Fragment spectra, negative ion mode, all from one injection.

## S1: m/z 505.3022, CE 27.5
59.0125  13
71.0126  16
75.0075  19
85.0282  21
99.0077  10
113.0234  26
249.0614  21 = C9H13O8-
255.2328  100 = C16H31O2-
256.2362  9
505.3020  94 = C25H45O10- (precursor)
Interpretation: Ion formula probably C25H45O10-. This spectrum alone may not be enough to confirm it.

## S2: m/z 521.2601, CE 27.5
59.0125  32
71.0126  26
75.0075  24
83.0490  17
85.0283  26
113.0234  32
227.1649  78 = C13H23O3-
249.0616  25 = C9H13O8-
477.2344  70 = C22H37O11-
521.2606  100 = C24H41O12- (precursor)
Interpretation: Ion formula probably C24H41O12-. This spectrum alone may not be enough to confirm it.

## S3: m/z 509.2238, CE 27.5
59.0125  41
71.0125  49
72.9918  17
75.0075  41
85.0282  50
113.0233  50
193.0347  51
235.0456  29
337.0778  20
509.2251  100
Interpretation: Ion C22H37O13-, likely [M-H]- of C22H38O13; structure open.

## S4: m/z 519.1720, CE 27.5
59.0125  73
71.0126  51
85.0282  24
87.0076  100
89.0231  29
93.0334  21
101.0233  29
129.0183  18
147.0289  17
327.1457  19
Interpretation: Ion C22H31O14-, likely [M-H]- of C22H32O14; structure open.

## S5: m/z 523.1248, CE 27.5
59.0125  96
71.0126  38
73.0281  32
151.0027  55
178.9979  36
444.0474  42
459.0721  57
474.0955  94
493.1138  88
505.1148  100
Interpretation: Neutral losses: H2O to 505.1148, CH2O to 493.1138.

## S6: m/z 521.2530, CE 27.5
78.9579  18
152.9952  20 = C3H6O5P-
171.0057  3
195.1387  11 = C12H19O2-
223.1335  7 = C13H19O3-
245.0431  3
275.2022  6 = C18H27O2-
293.2128  100 = C18H29O3-
294.2158  9
521.2523  55 = C24H42O10P- (precursor)
Interpretation: Tentatively the lipid LPG 18:3;O (C24H43O10P, [M-H]-).

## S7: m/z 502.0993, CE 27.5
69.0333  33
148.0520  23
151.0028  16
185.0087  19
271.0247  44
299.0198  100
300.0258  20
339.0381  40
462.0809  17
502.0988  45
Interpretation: Neutral losses: C8H13NO5 to 299.0198.

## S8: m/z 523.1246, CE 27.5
241.0139  16
243.0293  14 = C13H7O5-
255.0297  16
270.0169  35
271.0246  32
299.0197  57
300.0271  30 = C15H8O7-•
313.0354  100 = C16H9O7-
314.0426  42 = C16H10O7-•
315.0508  20 = C16H11O7-
Interpretation: Tentatively Palstatin, COc1cc(C2Oc3cc(-c4cc(=O)c5c(O)cc(O)cc5o4)cc(OC)c3OC2CO)cc(OC)c1O or a related isomer (C27H24O11, [M-H]-).
Structure candidates for C27H24O11 [M-H]-, most likely first: 15% Palstatin, COc1cc(C2Oc3cc(-c4cc(=O)c5c(O)cc(O)cc5o4)cc(OC)c3OC2CO)cc(OC)c1O; 85% something else

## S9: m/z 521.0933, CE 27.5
109.9999  15
139.0028  19
165.9901  21
178.9980  16
271.0249  48
287.0200  26
299.0197  26
316.0223  100 = C15H8O8-•
317.0298  59 = C15H9O8-
521.0937  89 = C23H21O14- (precursor)
Interpretation: Tentatively Myricetin 3-(6-acetylgalactoside), CC(=O)OCC1OC(Oc2c(-c3cc(O)c(O)c(O)c3)oc3cc(O)cc(O)c3c2=O)C(O)C(O)C1O or a related isomer (C23H22O14, [M-H]-). Class: Flavonoids.

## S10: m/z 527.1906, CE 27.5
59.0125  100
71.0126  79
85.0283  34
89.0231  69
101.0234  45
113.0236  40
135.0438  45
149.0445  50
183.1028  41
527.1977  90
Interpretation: No annotation.

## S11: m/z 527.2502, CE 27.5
59.0125  60
111.0441  74
119.0856  100
163.0756  59 = C10H11O2-
181.0862  75 = C10H13O3-
327.1449  81 = C16H23O7-
345.1554  64 = C16H25O8-
479.2289  49 = C25H35O9-
497.2394  99 = C25H37O10-
509.2393  86 = C26H37O10-
Interpretation: Ion C26H39O11-, likely [M-H]- of C26H40O11; structure open.

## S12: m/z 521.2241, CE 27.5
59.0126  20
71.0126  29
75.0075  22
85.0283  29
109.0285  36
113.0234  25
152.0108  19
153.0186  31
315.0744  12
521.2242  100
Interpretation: Ion C23H37O13-, likely [M-H]- of C23H38O13; structure open.

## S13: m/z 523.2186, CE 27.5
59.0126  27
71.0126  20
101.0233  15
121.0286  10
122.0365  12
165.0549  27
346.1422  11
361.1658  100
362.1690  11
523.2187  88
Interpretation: Neutral losses: C6H10O5 to 361.1658. Low-mass fragments fit 122.0365 C5H4N3O-.

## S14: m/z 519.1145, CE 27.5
227.0344  9 = C13H7O4-
243.0295  32 = C13H7O5-
255.0296  23
271.0247  57
285.0397  10 = C15H9O6-
299.0195  78
300.0267  35
314.0431  60 = C16H10O7-•
315.0509  100 = C16H11O7-
519.1136  46 = C24H23O13- (precursor)
Interpretation: Tentatively isorhamnetin 3-(6''-acetylgalactoside), COc1cc(-c2oc3cc(O)cc(O)c3c(=O)c2OC2OC(COC(C)=O)C(O)C(O)C2O)ccc1O or a related isomer (C24H24O13, [M-H]-).
Structure candidates for C24H24O13 [M-H]-, most likely first: 20% isorhamnetin 3-(6''-acetylgalactoside), COc1cc(-c2oc3cc(O)cc(O)c3c(=O)c2OC2OC(COC(C)=O)C(O)C(O)C2O)ccc1O; 80% something else

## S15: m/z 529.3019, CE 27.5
59.0125  9
71.0126  5
89.0232  6
101.0233  6
195.1385  9 = C12H19O2-
223.1338  7 = C13H19O3-
253.0927  29 = C9H17O8-
275.2014  6 = C18H27O2-
293.2123  100 = C18H29O3-
294.2156  10
Interpretation: Tentatively the lipid MGMG 18:3;O (C27H46O10, [M-H]-).

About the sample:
Species named by the depositors: Albizia julibrissin
Mass spectrometer: Q Exactive
Study: Reference metabolome of Albizia julibrissin, several tissues, redundant spectra removed
